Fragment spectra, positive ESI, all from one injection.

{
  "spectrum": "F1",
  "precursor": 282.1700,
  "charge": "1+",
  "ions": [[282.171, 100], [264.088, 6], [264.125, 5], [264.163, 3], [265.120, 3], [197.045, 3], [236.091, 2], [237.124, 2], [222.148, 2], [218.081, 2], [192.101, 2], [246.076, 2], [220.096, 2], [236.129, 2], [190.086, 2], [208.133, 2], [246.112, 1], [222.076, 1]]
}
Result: Ion C15H24NO4+, likely [M+H]+ of C15H23NO4; structure open. It comes off at 2.3 min.

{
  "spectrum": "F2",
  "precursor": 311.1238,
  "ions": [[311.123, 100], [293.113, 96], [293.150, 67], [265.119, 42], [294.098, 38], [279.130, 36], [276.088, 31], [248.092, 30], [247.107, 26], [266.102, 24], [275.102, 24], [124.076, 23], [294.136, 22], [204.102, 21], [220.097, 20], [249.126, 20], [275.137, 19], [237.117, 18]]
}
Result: Ion C14H19N2O6+, likely [M+H]+ of C14H18N2O6; structure open. Confidence 0.84. It comes off at 2.3 min.
Peak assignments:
- m/z 124.076 C7H10NO+ (loss of C7H9NO5)
- m/z 204.102 C12H14NO2+ (loss of C2H5NO4)
- m/z 220.097 C12H14NO3+ (loss of C2H5NO3)
- m/z 247.107 C13H15N2O3+ (loss of CH2O2 + H2O)
- m/z 248.092 C13H14NO4+ (loss of CH5NO2)
- m/z 265.119 C13H17N2O4+ (loss of CH2O2)
- m/z 276.088 C14H14NO5+ (loss of H2O + NH3)
- m/z 293.113 C14H17N2O5+ (loss of H2O)
- m/z 294.098 C14H16NO6+ (loss of NH3)
- m/z 311.123 C14H19N2O6+ (precursor)

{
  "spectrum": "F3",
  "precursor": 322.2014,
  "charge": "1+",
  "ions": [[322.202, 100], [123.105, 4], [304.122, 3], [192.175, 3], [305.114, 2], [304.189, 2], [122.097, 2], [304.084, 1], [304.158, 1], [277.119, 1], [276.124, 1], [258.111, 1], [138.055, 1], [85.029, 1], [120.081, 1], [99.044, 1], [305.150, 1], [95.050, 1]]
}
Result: Best ion formula, uncertain: C18H28NO4+. Confidence 0.76. It comes off at 2.4 min.
Peak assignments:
- m/z 85.029 C4H5O2+
- m/z 95.050 C6H7O+
- m/z 99.044 C5H7O2+
- m/z 120.081 C8H10N+
- m/z 122.097 C8H12N+
- m/z 138.055 C7H8NO2+ (loss of C11H20O2)
- m/z 192.175 C13H22N+ (loss of C5H6O4)
- m/z 322.202 C18H28NO4+ (precursor)

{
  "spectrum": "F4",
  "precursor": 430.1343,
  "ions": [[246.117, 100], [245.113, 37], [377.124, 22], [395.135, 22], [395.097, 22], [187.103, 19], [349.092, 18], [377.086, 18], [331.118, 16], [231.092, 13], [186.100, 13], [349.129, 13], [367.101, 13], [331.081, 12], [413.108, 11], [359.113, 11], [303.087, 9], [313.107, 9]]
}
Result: The ion is C18H24NO11+. This scan alone may not settle the call. It comes off at 2.4 min.

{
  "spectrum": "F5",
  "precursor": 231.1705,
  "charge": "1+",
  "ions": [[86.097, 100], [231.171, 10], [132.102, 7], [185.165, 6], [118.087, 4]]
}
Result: [M+H]+ of C11H22N2O3; a weak lead is H-Ile-Val-OH, CCC(C)C(N)C(=O)NC(C(=O)O)C(C)C or something close to it. Confidence 0.51. It comes off at 2.4 min.
Structure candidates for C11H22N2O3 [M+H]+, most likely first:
- 0.51 H-Ile-Val-OH, CCC(C)C(N)C(=O)NC(C(=O)O)C(C)C
- 0.06 Leucylvaline, CC(C)CC(N)C(=O)NC(C(=O)O)C(C)C
- 0.43 none of these
Peak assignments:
- m/z 86.097 C5H12N+ (loss of C6H11NO3)
- m/z 118.087 C5H12NO2+ (loss of C6H11NO)
- m/z 132.102 C6H14NO2+ (loss of C5H9NO)
- m/z 185.165 C10H21N2O+ (loss of CH2O2)
- m/z 231.171 C11H23N2O3+ (precursor)

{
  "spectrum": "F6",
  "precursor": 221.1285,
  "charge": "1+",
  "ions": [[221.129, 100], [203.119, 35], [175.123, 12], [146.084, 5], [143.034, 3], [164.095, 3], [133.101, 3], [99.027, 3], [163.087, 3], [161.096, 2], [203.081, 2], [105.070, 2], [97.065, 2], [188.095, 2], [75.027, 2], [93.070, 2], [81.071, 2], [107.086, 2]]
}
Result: Ion C12H17N2O2+, likely [M+H]+ of C12H16N2O2; structure open. Confidence 0.73. It comes off at 2.5 min.
Peak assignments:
- m/z 81.071 C6H9+ (loss of C6H8N2O2)
- m/z 93.070 C7H9+ (loss of C5H8N2O2)
- m/z 97.065 C6H9O+ (loss of C6H8N2O)
- m/z 105.070 C8H9+ (loss of C4H8N2O2)
- m/z 107.086 C8H11+ (loss of C4H6N2O2)
- m/z 146.084 C9H10N2+•
- m/z 161.096 C11H13O+ (loss of CH4N2O)
- m/z 163.087 C9H11N2O+ (loss of C3H6O)
- m/z 175.123 C11H15N2+ (loss of CH2O2)
- m/z 203.119 C12H15N2O+ (loss of H2O)
- m/z 221.129 C12H17N2O2+ (precursor)

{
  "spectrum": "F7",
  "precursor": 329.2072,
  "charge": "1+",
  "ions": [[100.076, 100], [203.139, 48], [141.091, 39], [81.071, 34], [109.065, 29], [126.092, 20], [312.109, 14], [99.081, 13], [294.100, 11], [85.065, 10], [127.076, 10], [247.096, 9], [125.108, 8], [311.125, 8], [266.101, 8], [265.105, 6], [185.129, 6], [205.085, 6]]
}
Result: Best ion formula, uncertain: C16H29N2O5+. Confidence 0.79. It comes off at 2.5 min.
Peak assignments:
- m/z 81.071 C6H9+
- m/z 85.065 C5H9O+
- m/z 99.081 C6H11O+
- m/z 100.076 C5H10NO+
- m/z 109.065 C7H9O+
- m/z 125.108 C7H13N2+
- m/z 126.092 C7H12NO+
- m/z 127.076 C7H11O2+
- m/z 141.091 C8H13O2+ (loss of C8H16N2O3)
- m/z 185.129 C9H17N2O2+ (loss of C7H12O3)
- m/z 203.139 C9H19N2O3+ (loss of C7H10O2)

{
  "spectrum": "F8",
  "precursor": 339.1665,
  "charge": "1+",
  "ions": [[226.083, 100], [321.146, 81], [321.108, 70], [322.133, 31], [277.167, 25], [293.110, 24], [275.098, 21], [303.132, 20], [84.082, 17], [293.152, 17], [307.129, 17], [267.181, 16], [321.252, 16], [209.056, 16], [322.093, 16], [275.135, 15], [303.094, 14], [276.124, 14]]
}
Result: No annotation. It comes off at 2.5 min.

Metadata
Source given for the study: environmental samples
Acquired on: Q Exactive
Preparation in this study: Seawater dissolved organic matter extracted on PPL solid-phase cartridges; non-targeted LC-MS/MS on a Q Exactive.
Extract: PPL solid-phase extraction
Setting: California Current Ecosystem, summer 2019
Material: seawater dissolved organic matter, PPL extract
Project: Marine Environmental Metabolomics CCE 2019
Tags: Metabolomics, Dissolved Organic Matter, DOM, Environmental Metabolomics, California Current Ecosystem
